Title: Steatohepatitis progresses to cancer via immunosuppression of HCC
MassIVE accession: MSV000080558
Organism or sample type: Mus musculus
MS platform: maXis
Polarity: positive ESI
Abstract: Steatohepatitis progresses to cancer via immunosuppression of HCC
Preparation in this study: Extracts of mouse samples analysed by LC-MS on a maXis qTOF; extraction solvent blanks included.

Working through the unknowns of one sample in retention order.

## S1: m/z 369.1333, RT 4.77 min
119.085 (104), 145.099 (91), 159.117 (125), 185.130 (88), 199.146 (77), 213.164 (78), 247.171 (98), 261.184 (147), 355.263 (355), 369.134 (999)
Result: C16H26NaO6S+; most likely C16H26O6S as [M+Na]+. No structure assigned. Another ion of the same compound would help confirm this.

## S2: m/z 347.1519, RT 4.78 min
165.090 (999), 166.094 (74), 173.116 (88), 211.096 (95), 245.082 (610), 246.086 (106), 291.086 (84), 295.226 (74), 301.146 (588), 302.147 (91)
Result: Mass differences fit CH2O2 to 301.146. Fragments: 301.146 C15H25O4S+, 245.082 C11H17O4S+, 165.090 C10H13O2+. C16H27O6S+; most likely C16H26O6S as [M+H]+. No structure assigned.

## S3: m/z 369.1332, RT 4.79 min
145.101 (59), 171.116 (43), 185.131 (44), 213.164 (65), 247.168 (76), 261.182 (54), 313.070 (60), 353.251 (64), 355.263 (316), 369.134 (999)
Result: Mass differences fit C4H8 to 313.070. C16H26NaO6S+; most likely C16H26O6S as [M+Na]+. No structure assigned. Another ion of the same compound would help confirm this.

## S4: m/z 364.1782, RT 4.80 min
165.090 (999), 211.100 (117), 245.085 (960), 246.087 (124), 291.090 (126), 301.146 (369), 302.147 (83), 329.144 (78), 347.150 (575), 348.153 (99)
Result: Mass differences fit NH3 to 347.150. Peaks explained: 245.085 C11H17O4S+, 165.090 C10H13O2+. C16H30NO6S+; most likely C16H26O6S as [M+NH4]+. No structure assigned.

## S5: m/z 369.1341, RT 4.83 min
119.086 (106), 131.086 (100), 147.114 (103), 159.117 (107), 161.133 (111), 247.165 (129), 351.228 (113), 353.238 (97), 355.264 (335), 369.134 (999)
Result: C16H26NaO6S+; most likely C16H26O6S as [M+Na]+. No structure assigned. Another ion of the same compound would help confirm this.

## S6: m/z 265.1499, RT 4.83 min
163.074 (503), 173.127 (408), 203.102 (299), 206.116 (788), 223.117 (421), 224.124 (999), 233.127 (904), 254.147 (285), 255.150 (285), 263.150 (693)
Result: No formula scored well. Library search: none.

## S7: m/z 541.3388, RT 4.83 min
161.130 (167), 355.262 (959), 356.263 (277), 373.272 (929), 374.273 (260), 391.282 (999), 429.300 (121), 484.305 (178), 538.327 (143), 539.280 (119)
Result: The ion is C29H49O9+. A better scan would help confirm this.

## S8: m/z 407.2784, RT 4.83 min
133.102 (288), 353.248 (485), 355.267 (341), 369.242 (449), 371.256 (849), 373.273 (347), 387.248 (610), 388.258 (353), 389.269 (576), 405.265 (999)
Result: Mass differences fit H2O to 389.269, 2 H2O to 371.256, 3 H2O to 353.248. Main product ions: 389.269 C24H37O4+, 371.256 C24H35O3+, 353.248 C24H33O2+, 133.102 C10H13+. C24H39O5+; most likely C24H38O5 as [M+H]+. No structure assigned.

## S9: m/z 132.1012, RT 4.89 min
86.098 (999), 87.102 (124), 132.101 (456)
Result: Ion formula probably C6H14NO2+. A better scan would help confirm this.

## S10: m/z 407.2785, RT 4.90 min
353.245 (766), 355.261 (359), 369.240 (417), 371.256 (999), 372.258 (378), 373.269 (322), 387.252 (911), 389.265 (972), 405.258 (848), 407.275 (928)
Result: Mass differences fit 2 H2O to 371.256, 3 H2O to 353.245. Fragments: 389.265 C24H37O4+, 371.256 C24H35O3+. C24H39O5+; most likely C24H38O5 as [M+H]+. No structure assigned.

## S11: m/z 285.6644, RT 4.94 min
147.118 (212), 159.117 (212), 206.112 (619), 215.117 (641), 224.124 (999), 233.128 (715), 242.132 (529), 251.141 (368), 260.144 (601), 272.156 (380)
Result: No formula scored well. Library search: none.

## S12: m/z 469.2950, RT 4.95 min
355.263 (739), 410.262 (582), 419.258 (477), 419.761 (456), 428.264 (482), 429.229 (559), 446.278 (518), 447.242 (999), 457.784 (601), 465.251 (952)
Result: No formula scored well. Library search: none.

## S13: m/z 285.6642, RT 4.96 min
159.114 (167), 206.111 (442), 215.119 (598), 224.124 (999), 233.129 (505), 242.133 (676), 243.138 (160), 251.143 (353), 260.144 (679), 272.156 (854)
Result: No formula scored well. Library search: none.

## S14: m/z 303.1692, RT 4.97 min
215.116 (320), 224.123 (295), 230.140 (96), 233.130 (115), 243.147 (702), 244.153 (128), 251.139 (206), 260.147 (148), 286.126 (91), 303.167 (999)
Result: Mass differences fit C2H4O2 to 243.147. C17H23N2O3+; most likely C17H22N2O3 as [M+H]+. No structure assigned. A better scan would help confirm this.

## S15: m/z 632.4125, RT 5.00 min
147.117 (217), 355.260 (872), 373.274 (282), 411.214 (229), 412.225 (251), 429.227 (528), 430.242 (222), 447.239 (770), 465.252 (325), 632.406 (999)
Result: By mass alone: 147.117 C11H15+. No formula scored well. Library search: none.

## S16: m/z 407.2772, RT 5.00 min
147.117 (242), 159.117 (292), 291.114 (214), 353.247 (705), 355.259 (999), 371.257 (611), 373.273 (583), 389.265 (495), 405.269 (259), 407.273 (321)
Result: Mass differences fit H2O to 389.265, 2 H2O to 371.257, 3 H2O to 353.247. Fragment formulas: 389.265 C24H37O4+, 371.257 C24H35O3+, 353.247 C24H33O2+, 159.117 C12H15+. The ion is C24H39O5+.

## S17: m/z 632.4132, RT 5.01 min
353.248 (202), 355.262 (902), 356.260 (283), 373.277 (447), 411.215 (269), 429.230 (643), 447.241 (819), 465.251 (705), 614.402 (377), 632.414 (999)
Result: Mass differences fit H2O to 614.402. Ion formula probably C36H58NO8+. A better scan would help confirm this.

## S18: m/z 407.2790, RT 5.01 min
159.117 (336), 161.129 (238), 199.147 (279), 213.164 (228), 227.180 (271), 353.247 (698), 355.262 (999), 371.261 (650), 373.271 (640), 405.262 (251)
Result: Mass differences fit 2 H2O to 371.261, 3 H2O to 353.247. Fragment formulas: 371.261 C24H35O3+, 353.247 C24H33O2+. Ion formula probably C24H39O5+.

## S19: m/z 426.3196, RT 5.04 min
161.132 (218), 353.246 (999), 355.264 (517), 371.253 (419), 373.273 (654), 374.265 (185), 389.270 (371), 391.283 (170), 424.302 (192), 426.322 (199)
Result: Mass differences fit H2O + NH3 to 391.283. Fragment formulas: 374.265 C23H36NO3+, 373.273 C24H37O3+, 355.264 C24H35O2+, 161.132 C12H17+. Ion formula probably C24H44NO5+. Some main peaks are unassigned, so the spectrum may be mixed.

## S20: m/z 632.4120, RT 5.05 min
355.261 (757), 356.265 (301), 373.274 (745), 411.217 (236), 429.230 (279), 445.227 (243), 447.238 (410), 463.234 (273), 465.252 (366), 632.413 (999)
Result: Ion formula probably C36H58NO8+. A better scan would help confirm this.

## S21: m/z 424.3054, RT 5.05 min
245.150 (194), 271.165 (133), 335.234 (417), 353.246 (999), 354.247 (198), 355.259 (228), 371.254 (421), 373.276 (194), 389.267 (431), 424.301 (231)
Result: Mass differences fit H2O + NH3 to 389.267. Main product ions: 389.267 C24H37O4+, 371.254 C24H35O3+, 353.246 C24H33O2+, 335.234 C24H31O+. Likely 3-alpha-7-beta-12-keto, CC(CCC(=O)O)C1CCC2C3C(O)CC4CC(O)CCC4(C)C3CC(=O)C12C or a close isomer (C24H38O5, [M+NH4]+).
Ranked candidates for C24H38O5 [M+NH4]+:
3-alpha-7-beta-12-keto, CC(CCC(=O)O)C1CCC2C3C(O)CC4CC(O)CCC4(C)C3CC(=O)C12C 0.47
3alpha,12beta-Dihydroxy-11-oxo-5beta-cholan-24-oic Acid, CC(CCC(=O)O)C1CCC2C3CCC4CC(O)CCC4(C)C3C(=O)C(O)C12C 0.03
other 0.50

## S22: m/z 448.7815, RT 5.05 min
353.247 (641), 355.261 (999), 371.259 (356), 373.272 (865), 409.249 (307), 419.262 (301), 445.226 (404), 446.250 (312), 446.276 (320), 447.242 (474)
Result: No formula scored well. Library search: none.

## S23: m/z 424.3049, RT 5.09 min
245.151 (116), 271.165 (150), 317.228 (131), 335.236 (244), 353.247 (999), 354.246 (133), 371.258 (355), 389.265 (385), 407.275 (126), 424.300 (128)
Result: Assigned ions: 389.265 C24H37O4+, 371.258 C24H35O3+, 353.247 C24H33O2+. [M+NH4]+ of C24H38O5; best candidate, uncertain: 7-Ketodeoxycholic acid, CC(CCC(=O)O)C1CCC2C3C(=O)CC4CC(O)CCC4(C)C3CC(O)C12C. Class: Steroids and steroid derivatives.
Ranked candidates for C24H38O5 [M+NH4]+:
7-Ketodeoxycholic acid, CC(CCC(=O)O)C1CCC2C3C(=O)CC4CC(O)CCC4(C)C3CC(O)C12C 0.64
other 0.36

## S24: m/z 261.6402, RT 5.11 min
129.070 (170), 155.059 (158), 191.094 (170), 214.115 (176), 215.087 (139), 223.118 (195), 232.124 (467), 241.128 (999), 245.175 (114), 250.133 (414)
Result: No formula scored well. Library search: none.

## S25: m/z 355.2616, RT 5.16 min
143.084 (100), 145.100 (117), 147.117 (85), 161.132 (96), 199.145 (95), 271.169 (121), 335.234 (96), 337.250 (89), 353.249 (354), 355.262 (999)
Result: Mass differences fit H2O to 337.250. The ion is C24H35O2+. Class: Steroids and steroid derivatives.

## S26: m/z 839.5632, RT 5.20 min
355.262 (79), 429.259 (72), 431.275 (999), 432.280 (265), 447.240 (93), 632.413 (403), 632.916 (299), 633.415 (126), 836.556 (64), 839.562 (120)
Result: The ion is C48H80NaO10+.

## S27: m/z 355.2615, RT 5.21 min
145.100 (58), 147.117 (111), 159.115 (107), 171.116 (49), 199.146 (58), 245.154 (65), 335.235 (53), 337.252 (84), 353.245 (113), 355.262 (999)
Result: Mass differences fit H2O to 337.252. Assigned ions: 159.115 C12H15+, 147.117 C11H15+. The ion is C24H35O2+.

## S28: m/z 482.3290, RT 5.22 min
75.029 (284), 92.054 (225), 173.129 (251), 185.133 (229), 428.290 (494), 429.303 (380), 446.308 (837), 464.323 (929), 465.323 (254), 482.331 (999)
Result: Mass differences fit 2 H2O to 446.308. The ion is C27H48NO4S+. A better scan would help confirm this.

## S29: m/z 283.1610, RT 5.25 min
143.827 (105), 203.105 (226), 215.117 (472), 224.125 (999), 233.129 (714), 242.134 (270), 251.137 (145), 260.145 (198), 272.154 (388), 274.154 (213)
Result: Ion formula probably C12H24N2NaO4+. A better scan would help confirm this.

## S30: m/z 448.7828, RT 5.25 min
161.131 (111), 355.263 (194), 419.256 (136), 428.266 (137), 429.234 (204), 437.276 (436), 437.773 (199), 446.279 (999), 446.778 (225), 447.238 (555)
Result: No formula scored well. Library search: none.

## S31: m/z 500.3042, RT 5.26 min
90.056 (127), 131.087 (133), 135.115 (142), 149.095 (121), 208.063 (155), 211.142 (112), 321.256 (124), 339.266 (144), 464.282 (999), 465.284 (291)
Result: Mass differences fit 2 H2O to 464.282. Main product ions: 464.282 C26H42NO4S+, 208.063 C7H14NO4S+. Tentatively Taurodeoxycholic acid, CC(CCC(=O)NCCS(=O)(=O)O)C1CCC2C3CCC4CC(O)CCC4(C)C3CC(O)C12C or a related isomer (C26H45NO6S, [M+H]+).
Ranked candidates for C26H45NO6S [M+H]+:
Taurodeoxycholic acid, CC(CCC(=O)NCCS(=O)(=O)O)C1CCC2C3CCC4CC(O)CCC4(C)C3CC(O)C12C 0.35
CC(CCC(=O)NCCS(=O)(=O)O)C1CCC2C1C(C)CC1C2C(O)CC2CC(O)CCC21C 0.09
CC(CCC(=O)NCCS(=O)(=O)O)C1CCC2C3C(O)CC4C(O)CCCC4(C)C3CCC12C 0.05
other 0.51

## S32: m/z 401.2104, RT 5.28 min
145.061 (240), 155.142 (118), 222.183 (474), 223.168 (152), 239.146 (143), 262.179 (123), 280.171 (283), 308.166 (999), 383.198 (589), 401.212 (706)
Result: Mass differences fit H2O to 383.198. Peaks explained: 383.198 C19H31N2O4S+, 308.166 C17H26NO2S+, 280.171 C16H26NOS+, 223.168 C14H23O2+, 222.183 C14H24NO+, 145.061 C5H9N2O3+. C19H33N2O5S+; most likely C19H32N2O5S as [M+H]+. No structure assigned.

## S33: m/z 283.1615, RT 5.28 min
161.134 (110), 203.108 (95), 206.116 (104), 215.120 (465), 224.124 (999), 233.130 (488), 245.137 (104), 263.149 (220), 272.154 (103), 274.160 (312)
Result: Ion formula probably C12H24N2NaO4+. A better scan would help confirm this. Some main peaks are unassigned, so the spectrum may be mixed.

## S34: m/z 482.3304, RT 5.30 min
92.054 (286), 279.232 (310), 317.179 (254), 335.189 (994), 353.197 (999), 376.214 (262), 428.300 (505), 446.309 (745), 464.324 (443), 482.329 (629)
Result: Mass differences fit 2 H2O to 446.309, 3 H2O to 428.300. The ion is C27H48NO4S+. Class: Steroids and steroid derivatives. A better scan would help confirm this.
